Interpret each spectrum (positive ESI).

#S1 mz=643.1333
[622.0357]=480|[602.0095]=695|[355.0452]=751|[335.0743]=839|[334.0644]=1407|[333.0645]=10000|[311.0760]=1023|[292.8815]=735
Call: Ion formula probably C24H28N8NaO8S2+. Elutes at 3.9 min.

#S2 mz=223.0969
[182.0885]=349|[181.0871]=10000 [C10H13O3+ (C2H2O lost)]|[163.0767]=3252 [C10H11O2+ (C2H4O2 lost)]|[158.9715]=397|[153.0561]=1661 [C8H9O3+ (C4H6O lost)]|[152.0480]=4087 [C8H8O3+•]|[148.0516]=309|[145.0670]=462 [C10H9O+ (C2H6O3 lost)]|[140.0421]=378|[139.0405]=4858 [C7H7O3+ (C5H8O lost)]|[135.0811]=462 [C9H11O+ (C3H4O3 lost)]|[135.0441]=1622|[124.0517]=642|[123.0446]=1164 [C7H7O2+ (C5H8O2 lost)]|[122.0743]=301|[122.0343]=321|[121.0670]=743|[121.0303]=2396 [C7H5O2+ (C5H10O2 lost)]|[113.0255]=674|[109.0293]=406 [C6H5O2+ (C6H10O2 lost)]|[108.0600]=558|[105.0730]=305|[105.0453]=305|[95.0491]=710 [C6H7O+ (C6H8O3 lost)]|[93.0355]=490|[91.0556]=746 [C7H7+ (C5H8O4 lost)]|[81.0358]=421|[79.0550]=871 [C6H7+ (C6H8O4 lost)]
Call: Ion formula C12H15O4+; adduct and structure open. Likely class: Fatty Acyls. Elutes at 4.6 min.
Candidates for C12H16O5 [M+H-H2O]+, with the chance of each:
- CMPF, CCCc1oc(CCC(=O)O)c(C(=O)O)c1C: 0.30
- something else: 0.70

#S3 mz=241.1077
[182.0904]=994|[181.0871]=10000 [C10H13O3+ (C2H4O2 lost)]|[177.0916]=232|[164.0800]=224|[163.0765]=2410 [C10H11O2+ (C2H6O3 lost)]|[154.0573]=231|[153.0560]=1783 [C8H9O3+ (C4H8O2 lost)]|[152.0484]=873|[145.0646]=118|[140.0455]=302|[139.0406]=2466 [C7H7O3+ (C5H10O2 lost)]|[135.0813]=359|[135.0449]=624 [C8H7O2+ (C4H10O3 lost)]|[127.0383]=135|[123.0841]=162|[121.0648]=272|[121.0277]=567|[113.0244]=341|[111.0455]=127|[109.0653]=153|[107.0517]=251|[105.0700]=183|[95.0886]=304|[93.0694]=192|[93.0359]=446|[91.0553]=403 [C7H7+ (C5H10O5 lost)]|[83.0493]=169|[71.0502]=217
Call: [M+H]+ of C12H16O5; best candidate, uncertain: CMPF, CCCc1oc(CCC(=O)O)c(C(=O)O)c1C. Likely class: Fatty Acyls. Elutes at 4.7 min.
Candidates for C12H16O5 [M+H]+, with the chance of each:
- CMPF, CCCc1oc(CCC(=O)O)c(C(=O)O)c1C: 0.67
- 3-methyl-5-carboxypropyl-2-furanpropanoic acid, Cc1cc(CCCC(=O)O)oc1CCC(=O)O: 0.04
- something else: 0.29

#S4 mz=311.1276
[294.1231]=265|[252.0738]=1030|[251.0709]=4939 [C16H11O3+ (C3H8O lost)]|[233.0610]=457 [C16H9O2+ (C3H10O2 lost)]|[223.0774]=665 [C15H11O2+ (C4H8O2 lost)]|[215.0728]=481 [C13H11O3+ (C6H8O lost)]|[205.0647]=298|[191.0349]=783 [C10H7O4+ (C9H12 lost)]|[189.0564]=1669 [C11H9O3+ (C8H10O lost)]|[183.0826]=1588 [C13H11O+ (C6H8O3 lost)]|[178.0825]=265|[176.0434]=718|[175.0399]=10000 [C10H7O3+ (C9H12O lost)]|[173.0261]=1774|[163.0410]=1918 [C9H7O3+ (C10H12O lost)]|[155.0877]=726 [C12H11+ (C7H8O4 lost)]|[143.0844]=243|[131.0502]=363|[129.0362]=247|[121.0292]=3347 [C7H5O2+ (C12H14O2 lost)]|[107.0509]=3867 [C7H7O+]|[106.0747]=312|[105.0712]=1951 [C8H9+]|[103.0545]=820 [C8H7+]|[95.0498]=289|[91.0554]=2347 [C7H7+ benzyl/tropylium]|[79.0562]=1072|[77.0406]=312
Call: [M+H]+ of C19H18O4, probably S,R-Warfarin alcohol, CC(O)CC(c1ccccc1)c1c(O)c2ccccc2oc1=O. Likely class: Coumarins and derivatives. Elutes at 5.1 min.
Candidates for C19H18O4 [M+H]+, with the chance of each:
- S,R-Warfarin alcohol, CC(O)CC(c1ccccc1)c1c(O)c2ccccc2oc1=O: 0.81
- something else: 0.19

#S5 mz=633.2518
[633.2535]=3621 [C33H37N4O9+ precursor]|[619.1678]=563|[591.1653]=460|[588.1805]=522|[574.1709]=961|[500.1301]=563|[455.2156]=426|[432.9660]=412|[429.1745]=955 [C27H25O5+]|[428.1580]=488|[427.1527]=1532 [C22H23N2O7+]|[411.1575]=522 [C22H23N2O6+]|[383.1629]=652 [C21H23N2O5+]|[327.1338]=433 [C13H19N4O6+]|[301.1157]=1559 [C11H17N4O6+]|[300.1424]=1312|[299.1410]=10000 [C17H19N2O3+]|[299.1064]=556 [C16H15N2O4+]|[286.1278]=460 [C8H20N3O8+]|[284.1108]=467|[271.1431]=667 [C11H19N4O4+]|[255.1145]=1318 [C15H15N2O2+]|[239.9421]=419|[219.0134]=398|[205.1022]=398|[172.0839]=433
Call: Ion formula probably C33H37N4O9+. This spectrum alone may not be enough to confirm it. Elutes at 5.2 min.

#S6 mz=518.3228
[518.3240]=1151 [C26H49NO7P+ precursor]|[500.3248]=470|[479.2202]=470|[467.2642]=321|[457.2318]=247|[449.2546]=517|[432.2439]=231|[431.2483]=466|[336.2620]=341|[335.2605]=352|[311.2515]=239|[195.0021]=239|[186.0793]=309|[185.0755]=583|[184.0748]=10000|[166.0665]=251|[146.9809]=294|[124.9996]=662|[121.1050]=266|[109.1026]=356|[104.1084]=3699 [C5H14NO+]|[86.0971]=1061 [C5H12N+]
Call: C26H49NO7P+; most likely C26H48NO7P as [M+H]+. No structure assigned. Elutes at 6.0 min.

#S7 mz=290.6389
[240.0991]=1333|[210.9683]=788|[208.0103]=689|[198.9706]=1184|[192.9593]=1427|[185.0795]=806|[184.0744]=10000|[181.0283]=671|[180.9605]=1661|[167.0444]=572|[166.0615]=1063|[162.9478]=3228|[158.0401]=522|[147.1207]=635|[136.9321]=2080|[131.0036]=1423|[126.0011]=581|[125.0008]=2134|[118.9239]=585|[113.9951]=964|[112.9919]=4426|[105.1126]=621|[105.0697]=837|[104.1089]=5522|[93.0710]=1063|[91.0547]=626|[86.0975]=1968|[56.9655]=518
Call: Small ions: 86.0975 C5H12N+. Elutes at 6.0 min.

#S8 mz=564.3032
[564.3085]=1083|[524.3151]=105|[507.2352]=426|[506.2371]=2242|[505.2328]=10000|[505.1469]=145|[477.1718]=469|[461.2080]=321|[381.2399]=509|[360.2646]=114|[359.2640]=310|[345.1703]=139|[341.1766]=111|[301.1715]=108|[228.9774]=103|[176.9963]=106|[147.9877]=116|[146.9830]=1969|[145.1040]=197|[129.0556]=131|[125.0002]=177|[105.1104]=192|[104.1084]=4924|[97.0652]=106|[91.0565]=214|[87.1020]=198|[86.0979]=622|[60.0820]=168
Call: Ion formula C28H48NNaO7P+; adduct and structure open. Another ion of the same compound would help confirm this. Elutes at 6.0 min.

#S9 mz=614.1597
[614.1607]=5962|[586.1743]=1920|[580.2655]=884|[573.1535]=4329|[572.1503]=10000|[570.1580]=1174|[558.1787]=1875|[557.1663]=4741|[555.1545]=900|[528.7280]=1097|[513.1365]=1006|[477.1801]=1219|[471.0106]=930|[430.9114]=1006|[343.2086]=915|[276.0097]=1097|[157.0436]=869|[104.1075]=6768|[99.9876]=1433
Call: Mass differences fit CO to 586.1743. Small ions: 104.1075 C5H14NO+. Commonly read as 104.1075 (choline), though other structures fit. Elutes at 6.0 min.

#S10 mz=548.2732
[546.3414]=346|[545.3408]=1226|[527.3198]=319|[518.2316]=186|[506.2241]=442|[505.2377]=1846 [C25H39NaO7P+ (C2H5N lost)]|[502.3270]=231|[488.2810]=210|[487.2288]=351|[486.2508]=242|[485.2576]=295|[485.2022]=391|[473.1980]=234|[443.2587]=388|[386.2882]=210|[343.1918]=242|[335.1648]=301|[240.0969]=298|[186.0796]=460|[185.0789]=2053|[184.0748]=10000|[181.0293]=197|[166.0636]=375|[125.0006]=652|[123.0859]=221|[105.1098]=428|[104.1087]=4275 [C5H14NO+]|[86.0965]=490 [C5H12N+]
Call: Ion formula probably C27H44NNaO7P+. Likely class: Glycerophospholipids. A better scan would help confirm this. Elutes at 6.2 min.

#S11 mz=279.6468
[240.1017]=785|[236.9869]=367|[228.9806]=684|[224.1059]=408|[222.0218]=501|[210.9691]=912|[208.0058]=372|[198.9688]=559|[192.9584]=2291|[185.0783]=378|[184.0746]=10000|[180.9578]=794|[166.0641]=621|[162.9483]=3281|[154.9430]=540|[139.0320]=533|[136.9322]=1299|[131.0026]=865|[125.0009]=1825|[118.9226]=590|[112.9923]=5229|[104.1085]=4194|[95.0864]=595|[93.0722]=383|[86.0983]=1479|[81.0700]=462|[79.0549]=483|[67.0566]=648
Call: No annotation. Elutes at 6.3 min.

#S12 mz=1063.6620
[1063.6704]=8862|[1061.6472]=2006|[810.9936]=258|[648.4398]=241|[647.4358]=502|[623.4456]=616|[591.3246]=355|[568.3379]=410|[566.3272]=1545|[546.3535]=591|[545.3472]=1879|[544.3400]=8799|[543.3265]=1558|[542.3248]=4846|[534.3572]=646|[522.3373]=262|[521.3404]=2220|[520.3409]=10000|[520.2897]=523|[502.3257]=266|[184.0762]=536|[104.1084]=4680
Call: Ion formula probably C52H100N2NaO14P2+. The selected precursor is its M+2 isotope peak. Elutes at 6.3 min.

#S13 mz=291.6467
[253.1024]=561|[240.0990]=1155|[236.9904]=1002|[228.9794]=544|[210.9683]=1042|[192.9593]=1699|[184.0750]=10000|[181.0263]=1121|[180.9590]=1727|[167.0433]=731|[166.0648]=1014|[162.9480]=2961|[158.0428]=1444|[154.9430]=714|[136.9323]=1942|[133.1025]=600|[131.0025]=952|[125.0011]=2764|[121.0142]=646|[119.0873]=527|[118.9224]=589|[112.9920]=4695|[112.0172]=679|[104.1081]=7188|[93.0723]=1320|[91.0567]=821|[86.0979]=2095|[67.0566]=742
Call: Small ions: 86.0979 C5H12N+. Elutes at 6.3 min.

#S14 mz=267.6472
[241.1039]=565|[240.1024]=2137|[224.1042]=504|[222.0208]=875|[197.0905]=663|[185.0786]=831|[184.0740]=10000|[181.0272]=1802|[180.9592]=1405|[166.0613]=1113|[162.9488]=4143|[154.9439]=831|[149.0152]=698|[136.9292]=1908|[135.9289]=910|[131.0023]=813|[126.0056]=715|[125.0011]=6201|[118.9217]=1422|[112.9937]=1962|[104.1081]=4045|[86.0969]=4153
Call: No confident match or formula. Elutes at 6.3 min.

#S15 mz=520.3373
[520.3418]=1039 [C26H51NO7P+ precursor]|[518.3178]=371|[459.2438]=787|[447.2597]=317|[346.8938]=331|[337.2750]=529 [C21H37O3+ (C5H14NO4P lost)]|[314.2809]=599|[313.2785]=2444 [C19H37O3+]|[222.9421]=282|[199.0356]=292|[185.0795]=495|[184.0747]=10000|[167.8903]=302|[166.0671]=312|[146.9829]=2212|[125.0020]=787 [C2H6O4P+]|[105.1112]=361|[104.1099]=2266|[86.0986]=416
Call: Ion formula probably C26H51NO7P+. This spectrum alone may not be enough to confirm it. Elutes at 6.4 min.

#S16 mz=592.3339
[535.2735]=1138 [C26H43NNaO7P+•]|[534.2651]=3799|[533.2625]=10000|[533.2050]=529|[507.0396]=458|[494.2681]=632|[489.2380]=869|[388.3033]=506|[245.9224]=466|[184.0777]=900|[164.9943]=900 [C2H7NaO5P+]|[146.9823]=1943 [C2H5NaO4P+]|[117.0778]=490|[105.1123]=790|[104.1081]=5410 [C5H14NO+]
Call: Ion formula C30H52NNaO7P+; adduct and structure open. Likely class: Glycerophospholipids. Elutes at 6.4 min.

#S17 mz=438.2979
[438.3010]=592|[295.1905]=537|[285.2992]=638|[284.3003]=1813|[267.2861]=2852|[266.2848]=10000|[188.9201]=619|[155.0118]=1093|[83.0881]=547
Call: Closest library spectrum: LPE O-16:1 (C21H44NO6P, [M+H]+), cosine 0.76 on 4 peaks; too weak to name it. Elutes at 6.6 min.

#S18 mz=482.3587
[482.3596]=1689 [C24H53NO6P+ precursor]|[480.3499]=3975|[447.8798]=279|[339.2928]=497 [C21H39O3+ (C3H14NO3P lost)]|[284.0369]=265|[266.0404]=274|[241.1100]=330|[240.1018]=2678 [C8H19NO5P+]|[224.1030]=302|[222.0251]=265|[185.0817]=297|[184.0757]=10000|[181.0285]=2517 [C5H10O5P+]|[166.0651]=1272 [C5H13NO3P+]|[143.0160]=334|[125.0011]=4458 [C2H6O4P+]|[105.1150]=627|[104.1097]=7939|[87.1013]=357|[86.0986]=1857|[60.0826]=325
Call: Likely the lipid LPC O-16:0 (C24H52NO6P, [M+H]+). Elutes at 6.6 min.

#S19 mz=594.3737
[594.3780]=1331 [C29H57NO9P+ precursor]|[592.3796]=3652|[578.4595]=220|[478.3271]=344|[417.8615]=232|[411.3217]=239|[369.2716]=228|[270.8544]=235|[185.0770]=598|[184.0746]=10000|[147.1075]=224|[104.1096]=370|[89.0615]=262|[87.0429]=310|[86.0962]=449 [C5H12N+]
Call: C29H57NO9P+; most likely C29H56NO9P as [M+H]+. No structure assigned. Likely class: Glycerophospholipids. Elutes at 6.8 min.

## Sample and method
Organism or sample type: Homo sapiens
MS platform: maXis
Study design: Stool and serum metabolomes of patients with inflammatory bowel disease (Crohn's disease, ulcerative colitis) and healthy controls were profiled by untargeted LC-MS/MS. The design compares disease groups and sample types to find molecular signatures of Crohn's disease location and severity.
Sample: clinical group: inflammatory bowel disease; material: blood serum
Dataset: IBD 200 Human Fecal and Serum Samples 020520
Tags: human, fecal, IBD
Repository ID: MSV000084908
